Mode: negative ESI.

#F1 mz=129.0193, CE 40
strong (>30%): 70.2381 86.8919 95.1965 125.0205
Ion formula C5H5O4-; adduct and structure open. This ion alone may not settle the call. Some main peaks are unassigned, so the spectrum may be mixed. The spectrum may be mixed. RT = 689 s

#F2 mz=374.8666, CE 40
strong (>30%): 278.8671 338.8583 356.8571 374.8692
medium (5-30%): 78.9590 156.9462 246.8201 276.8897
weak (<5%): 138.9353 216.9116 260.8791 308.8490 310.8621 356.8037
Likely inorganic or metal-containing ion. The spectrum may be mixed. RT = 694 s

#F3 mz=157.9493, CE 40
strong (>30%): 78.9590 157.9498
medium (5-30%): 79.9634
Likely inorganic or metal-containing ion. RT = 688 s

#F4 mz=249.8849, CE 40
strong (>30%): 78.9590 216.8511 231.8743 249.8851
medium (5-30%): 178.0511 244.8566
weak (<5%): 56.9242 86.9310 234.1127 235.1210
Likely inorganic or metal-containing ion. RT = 685 s

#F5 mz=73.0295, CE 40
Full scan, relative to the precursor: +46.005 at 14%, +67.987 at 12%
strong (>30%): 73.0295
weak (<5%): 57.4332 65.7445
Best ion formula, uncertain: C3H5O2-. Possibly formed in the source. RT = 688 s

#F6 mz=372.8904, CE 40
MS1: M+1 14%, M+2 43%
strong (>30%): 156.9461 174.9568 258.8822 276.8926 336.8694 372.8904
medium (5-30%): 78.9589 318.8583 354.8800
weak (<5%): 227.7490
Likely inorganic or metal-containing ion. RT = 694 s

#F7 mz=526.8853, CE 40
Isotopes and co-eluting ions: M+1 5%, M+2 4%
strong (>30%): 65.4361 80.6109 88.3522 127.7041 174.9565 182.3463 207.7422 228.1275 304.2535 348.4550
Likely inorganic or metal-containing ion. This scan alone may not settle the call. RT = 690 s

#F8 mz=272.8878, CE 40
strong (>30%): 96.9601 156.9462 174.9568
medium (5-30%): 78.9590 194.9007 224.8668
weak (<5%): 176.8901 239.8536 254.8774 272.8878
Likely inorganic or metal-containing ion. The spectrum may be mixed. RT = 686 s

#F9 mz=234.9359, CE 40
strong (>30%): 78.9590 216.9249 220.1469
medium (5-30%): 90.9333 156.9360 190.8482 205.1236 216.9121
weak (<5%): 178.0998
Likely inorganic or metal-containing ion. The spectrum may be mixed. RT = 691 s

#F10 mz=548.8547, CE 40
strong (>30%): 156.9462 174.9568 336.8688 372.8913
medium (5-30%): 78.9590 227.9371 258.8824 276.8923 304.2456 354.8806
Likely inorganic or metal-containing ion. The spectrum may be mixed. RT = 692 s

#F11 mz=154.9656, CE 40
strong (>30%): 96.9601 [HO4S- hydrogen sulfate] 154.9657 [C2H3O6S- precursor]
medium (5-30%): 75.0087 [C2H3O3- loss of SO3]
weak (<5%): 111.0087
[M-H]- of C2H4O6S, probably 2-(sulfooxy)acetic acid, O=C(O)COS(=O)(=O)O. Class: Organic sulfuric acids and derivatives. RT = 690 s.
Structure candidates for C2H4O6S [M-H]-, most likely first: 2-(sulfooxy)acetic acid, O=C(O)COS(=O)(=O)O (0.78); none of these (0.22)

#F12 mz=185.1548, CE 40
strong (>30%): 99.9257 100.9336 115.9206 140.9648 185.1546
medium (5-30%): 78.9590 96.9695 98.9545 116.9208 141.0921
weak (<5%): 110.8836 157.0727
Best ion formula, uncertain: C11H21O2-. Some main peaks are unassigned, so the spectrum may be mixed. The spectrum may be mixed. RT = 688 s

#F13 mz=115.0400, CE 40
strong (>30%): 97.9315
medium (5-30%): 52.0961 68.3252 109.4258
Ion formula C5H7O3-; adduct and structure open. This scan alone may not settle the call. The spectrum may be mixed. RT = 684 s

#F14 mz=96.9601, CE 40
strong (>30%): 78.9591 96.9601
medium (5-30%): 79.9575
Likely inorganic or metal-containing ion. This scan alone may not settle the call. The spectrum may be mixed. RT = 690 s

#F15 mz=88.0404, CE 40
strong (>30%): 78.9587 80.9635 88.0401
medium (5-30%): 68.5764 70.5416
C3H6NO2-; most likely C3H7NO2 as [M-H]-. No structure assigned. Some main peaks are unassigned, so the spectrum may be mixed. The spectrum may be mixed. RT = 688 s

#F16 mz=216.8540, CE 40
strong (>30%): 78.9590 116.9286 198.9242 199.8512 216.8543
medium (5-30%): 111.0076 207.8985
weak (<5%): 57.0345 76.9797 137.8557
Likely inorganic or metal-containing ion. The spectrum may be mixed. RT = 691 s

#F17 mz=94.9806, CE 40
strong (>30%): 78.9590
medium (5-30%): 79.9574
Ion formula CH3O3S-; adduct and structure open. Possibly formed in the source. Some main peaks are unassigned, so the spectrum may be mixed. RT = 689 s

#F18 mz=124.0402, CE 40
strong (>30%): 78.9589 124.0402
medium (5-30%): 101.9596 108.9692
Ion formula C6H6NO2-; adduct and structure open. This scan alone may not settle the call. Some main peaks are unassigned, so the spectrum may be mixed. The spectrum may be mixed. RT = 690 s

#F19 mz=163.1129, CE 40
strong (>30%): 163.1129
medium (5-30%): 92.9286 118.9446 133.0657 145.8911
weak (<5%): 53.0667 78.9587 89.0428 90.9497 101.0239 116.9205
Best ion formula, uncertain: C11H15O-. This spectrum alone may not be enough to confirm it. The spectrum may be mixed. RT = 684 s

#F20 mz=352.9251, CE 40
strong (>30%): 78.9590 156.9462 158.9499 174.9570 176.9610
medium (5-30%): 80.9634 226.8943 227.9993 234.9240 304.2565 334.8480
Likely inorganic or metal-containing ion. RT = 693 s

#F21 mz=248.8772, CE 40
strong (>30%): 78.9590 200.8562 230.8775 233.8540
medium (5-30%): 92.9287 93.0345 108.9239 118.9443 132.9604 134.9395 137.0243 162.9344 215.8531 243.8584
Likely inorganic or metal-containing ion. The spectrum may be mixed. RT = 687 s

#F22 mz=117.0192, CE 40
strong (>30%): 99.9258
Best ion formula, uncertain: C4H5O4-. The spectrum may be mixed. RT = 692 s

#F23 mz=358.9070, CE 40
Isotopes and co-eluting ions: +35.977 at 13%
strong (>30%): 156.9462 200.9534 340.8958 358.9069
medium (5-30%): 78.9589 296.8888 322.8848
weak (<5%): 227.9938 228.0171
Likely inorganic or metal-containing ion. RT = 692 s

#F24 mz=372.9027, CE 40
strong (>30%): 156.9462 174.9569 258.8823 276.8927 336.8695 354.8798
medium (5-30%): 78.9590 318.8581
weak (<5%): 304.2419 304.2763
Likely inorganic or metal-containing ion. The spectrum may be mixed. RT = 692 s

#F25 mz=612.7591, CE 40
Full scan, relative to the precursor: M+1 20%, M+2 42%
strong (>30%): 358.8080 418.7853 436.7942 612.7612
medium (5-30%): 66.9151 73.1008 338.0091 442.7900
Likely inorganic or metal-containing ion. RT = 694 s

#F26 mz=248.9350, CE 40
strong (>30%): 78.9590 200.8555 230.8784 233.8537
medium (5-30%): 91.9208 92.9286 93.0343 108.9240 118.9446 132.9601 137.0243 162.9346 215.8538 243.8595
Likely inorganic or metal-containing ion. The spectrum may be mixed. RT = 685 s

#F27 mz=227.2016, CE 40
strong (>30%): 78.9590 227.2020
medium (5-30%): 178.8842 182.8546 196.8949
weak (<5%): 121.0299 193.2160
Best ion formula, uncertain: C14H27O2-. Some main peaks are unassigned, so the spectrum may be mixed. RT = 694 s

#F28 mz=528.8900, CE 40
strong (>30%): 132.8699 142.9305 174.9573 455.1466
Likely inorganic or metal-containing ion. RT = 689 s

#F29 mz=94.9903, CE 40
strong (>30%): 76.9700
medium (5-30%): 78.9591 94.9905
Best ion formula, uncertain: CH4O3P-. Some main peaks are unassigned, so the spectrum may be mixed. The spectrum may be mixed. RT = 692 s

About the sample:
Acquired on: Thermo Q Exactive HF-X Orbitrap
Run details: run type: pooled QC; method: negative ion data-dependent MS/MS; chromatography: HILIC; SeQuant ZIC- pHILIC (150 x 2.1mm,5um); material: Blood (serum)
Dataset: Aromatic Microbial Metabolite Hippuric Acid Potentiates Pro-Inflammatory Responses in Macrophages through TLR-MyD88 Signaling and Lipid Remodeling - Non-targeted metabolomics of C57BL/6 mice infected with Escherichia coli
